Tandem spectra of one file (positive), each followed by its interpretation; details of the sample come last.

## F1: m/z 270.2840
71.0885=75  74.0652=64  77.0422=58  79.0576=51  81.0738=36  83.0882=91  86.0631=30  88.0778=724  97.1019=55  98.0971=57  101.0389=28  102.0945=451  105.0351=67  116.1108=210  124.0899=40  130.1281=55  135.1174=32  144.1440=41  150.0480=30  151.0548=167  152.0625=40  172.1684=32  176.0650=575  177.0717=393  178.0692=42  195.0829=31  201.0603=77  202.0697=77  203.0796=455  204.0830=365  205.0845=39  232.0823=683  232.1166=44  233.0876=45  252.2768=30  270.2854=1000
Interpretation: No confident match or formula. Eluted at 9.7 min.

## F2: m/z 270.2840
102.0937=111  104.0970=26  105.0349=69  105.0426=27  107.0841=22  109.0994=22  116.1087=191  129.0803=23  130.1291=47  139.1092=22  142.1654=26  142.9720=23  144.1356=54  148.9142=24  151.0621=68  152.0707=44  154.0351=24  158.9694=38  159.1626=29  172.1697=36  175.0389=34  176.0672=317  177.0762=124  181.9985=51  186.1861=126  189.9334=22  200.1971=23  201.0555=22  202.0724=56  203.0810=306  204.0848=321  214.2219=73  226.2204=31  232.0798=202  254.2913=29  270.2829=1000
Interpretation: Precursor loses C4H8 to 214.2219. Eluted at 9.7 min.

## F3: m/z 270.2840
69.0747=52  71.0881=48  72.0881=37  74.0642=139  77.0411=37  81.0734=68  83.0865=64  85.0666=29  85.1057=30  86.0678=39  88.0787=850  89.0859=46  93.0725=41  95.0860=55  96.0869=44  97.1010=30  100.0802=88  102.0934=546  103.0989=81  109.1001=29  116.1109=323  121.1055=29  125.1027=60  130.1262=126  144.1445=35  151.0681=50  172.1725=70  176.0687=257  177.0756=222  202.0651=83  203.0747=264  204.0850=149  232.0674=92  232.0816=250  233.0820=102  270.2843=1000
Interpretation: No annotation. Eluted at 9.7 min.

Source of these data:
Source: Bacillus velezensis
Instrument: Xevo G2 Q-Tof
Preparation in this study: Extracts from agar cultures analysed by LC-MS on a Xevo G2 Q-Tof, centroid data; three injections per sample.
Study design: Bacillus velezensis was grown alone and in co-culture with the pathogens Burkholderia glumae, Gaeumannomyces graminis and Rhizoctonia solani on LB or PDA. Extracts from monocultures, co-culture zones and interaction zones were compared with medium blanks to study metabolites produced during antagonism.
Treatment: monoculture (no co-culture partner)
Medium: LB
Title: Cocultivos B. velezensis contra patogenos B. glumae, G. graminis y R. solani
Keywords: coculture
